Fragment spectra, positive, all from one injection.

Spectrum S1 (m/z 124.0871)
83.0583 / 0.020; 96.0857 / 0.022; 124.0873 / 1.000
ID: Ion formula C6H10N3+; adduct and structure open. A better scan would help confirm this. Observed at 778 s.

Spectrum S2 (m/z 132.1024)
86.0965 / 0.837 C5H12N+; 90.0546 / 0.056 C3H8NO2+; 132.1020 / 1.000 C6H14NO2+ (precursor)
ID: Ion C6H14NO2+, likely [M+H]+ of C6H13NO2; structure open. Likely class: Carboxylic acids and derivatives. Observed at 768 s.
Ranked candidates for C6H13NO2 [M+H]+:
Isoleucine, CCC(C)C(N)C(=O)O, p=34%
Leucine, CC(C)CC(N)C(=O)O, p=5%
other, p=61%

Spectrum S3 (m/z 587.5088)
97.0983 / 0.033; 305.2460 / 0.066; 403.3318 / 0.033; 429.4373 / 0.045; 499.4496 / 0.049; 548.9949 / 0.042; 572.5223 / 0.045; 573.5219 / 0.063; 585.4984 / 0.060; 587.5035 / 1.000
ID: Best ion formula, uncertain: C38H67O4+. A better scan would help confirm this. Observed at 788 s.

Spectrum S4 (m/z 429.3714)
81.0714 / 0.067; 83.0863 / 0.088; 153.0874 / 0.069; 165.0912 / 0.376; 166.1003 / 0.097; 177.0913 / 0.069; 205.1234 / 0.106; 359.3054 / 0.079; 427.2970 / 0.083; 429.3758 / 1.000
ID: Ion formula C29H49O2+; adduct and structure open. Observed at 770 s.

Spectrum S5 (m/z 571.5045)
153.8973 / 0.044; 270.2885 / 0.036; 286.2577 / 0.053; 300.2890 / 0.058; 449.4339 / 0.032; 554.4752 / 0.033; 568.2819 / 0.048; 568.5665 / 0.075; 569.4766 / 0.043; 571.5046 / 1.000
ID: The ion at 286.2577 would be the monomer if this is a proton-bound dimer. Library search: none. No formula scored well. Neutral losses: NH3 to 554.4752. Observed at 762 s.

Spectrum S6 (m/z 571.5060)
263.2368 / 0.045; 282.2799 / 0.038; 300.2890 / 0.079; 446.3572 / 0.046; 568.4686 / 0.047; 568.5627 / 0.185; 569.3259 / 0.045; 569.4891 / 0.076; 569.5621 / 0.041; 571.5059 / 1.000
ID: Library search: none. No formula scored well. Observed at 765 s.

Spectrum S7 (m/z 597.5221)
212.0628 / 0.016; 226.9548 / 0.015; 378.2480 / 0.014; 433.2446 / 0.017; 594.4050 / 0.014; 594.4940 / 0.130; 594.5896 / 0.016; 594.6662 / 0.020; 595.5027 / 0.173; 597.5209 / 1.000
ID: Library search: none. Tentative formulas, best first: C35H69N2O5+ (51% of fragment height). Observed at 780 s.

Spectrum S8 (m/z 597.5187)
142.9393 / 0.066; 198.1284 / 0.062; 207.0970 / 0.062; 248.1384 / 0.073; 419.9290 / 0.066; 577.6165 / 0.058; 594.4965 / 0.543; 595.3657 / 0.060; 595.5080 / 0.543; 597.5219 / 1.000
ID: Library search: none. Tentative formulas, best first: C35H69N2O5+ (48% of fragment height). Observed at 754 s.

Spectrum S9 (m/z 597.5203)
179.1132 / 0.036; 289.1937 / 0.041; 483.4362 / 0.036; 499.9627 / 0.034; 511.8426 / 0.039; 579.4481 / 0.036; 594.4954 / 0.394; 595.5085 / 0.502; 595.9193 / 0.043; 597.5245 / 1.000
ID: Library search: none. Tentative formulas, best first: C35H69N2O5+ (53% of fragment height). Observed at 753 s.

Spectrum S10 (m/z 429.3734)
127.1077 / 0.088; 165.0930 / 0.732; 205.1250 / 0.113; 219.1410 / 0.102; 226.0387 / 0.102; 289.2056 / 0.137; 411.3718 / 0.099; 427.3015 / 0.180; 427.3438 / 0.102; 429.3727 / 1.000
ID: Best ion formula, uncertain: C29H49O2+. Some main peaks are unassigned, so the spectrum may be mixed. Observed at 771 s.

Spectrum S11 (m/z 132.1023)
86.0971 / 1.000 C5H12N+; 87.0988 / 0.060; 132.1015 / 0.755 C6H14NO2+ (precursor)
ID: Ion C6H14NO2+, likely [M+H]+ of C6H13NO2; structure open. Likely class: Carboxylic acids and derivatives. Observed at 766 s.
Ranked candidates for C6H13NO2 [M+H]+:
Isoleucine, CCC(C)C(N)C(=O)O, p=30%
Leucine, CC(C)CC(N)C(=O)O, p=5%
other, p=65%

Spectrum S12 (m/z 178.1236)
97.0781 / 0.081; 119.0501 / 0.124 C8H7O+; 178.1235 / 1.000 C11H16NO+ (precursor)
ID: Ion formula C11H16NO+; adduct and structure open. A better scan would help confirm this. Observed at 760 s.

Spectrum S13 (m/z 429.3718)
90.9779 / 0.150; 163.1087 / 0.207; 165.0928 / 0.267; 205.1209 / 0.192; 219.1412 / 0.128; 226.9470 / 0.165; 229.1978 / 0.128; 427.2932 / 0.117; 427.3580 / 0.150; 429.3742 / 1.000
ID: Best ion formula, uncertain: C29H49O2+. Observed at 758 s.

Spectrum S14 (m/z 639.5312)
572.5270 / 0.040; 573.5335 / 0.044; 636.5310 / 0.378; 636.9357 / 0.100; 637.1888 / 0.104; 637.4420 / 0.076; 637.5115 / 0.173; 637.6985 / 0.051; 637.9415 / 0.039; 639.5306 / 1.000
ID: Best ion formula, uncertain: C40H72NaO4+. Another ion of the same compound would help confirm this. Observed at 756 s.

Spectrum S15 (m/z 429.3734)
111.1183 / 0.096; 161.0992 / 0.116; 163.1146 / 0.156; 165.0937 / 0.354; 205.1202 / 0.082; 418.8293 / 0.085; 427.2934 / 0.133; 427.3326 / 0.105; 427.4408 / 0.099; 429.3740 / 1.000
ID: Best ion formula, uncertain: C29H49O2+. Observed at 769 s.

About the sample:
Source: Mus musculus
MS platform: maXis
Study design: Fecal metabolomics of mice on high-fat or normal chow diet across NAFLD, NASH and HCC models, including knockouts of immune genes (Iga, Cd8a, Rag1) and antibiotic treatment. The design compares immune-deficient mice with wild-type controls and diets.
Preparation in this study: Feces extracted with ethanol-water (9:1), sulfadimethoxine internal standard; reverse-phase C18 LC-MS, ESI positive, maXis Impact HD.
Run details: time: 11 months; treatment: high-fat diet; material: feces; genotype: Cd8a knockout; extract: ethanol-water (9:1); strain: C57Bl/6; antibiotics: ampicillin, vancomycin, neomycin, metronidazole; method: reverse phase C18, ESI positive, maXis Impact HD; health: NASH, obesity, HCC,CD8KO, ABX
Title: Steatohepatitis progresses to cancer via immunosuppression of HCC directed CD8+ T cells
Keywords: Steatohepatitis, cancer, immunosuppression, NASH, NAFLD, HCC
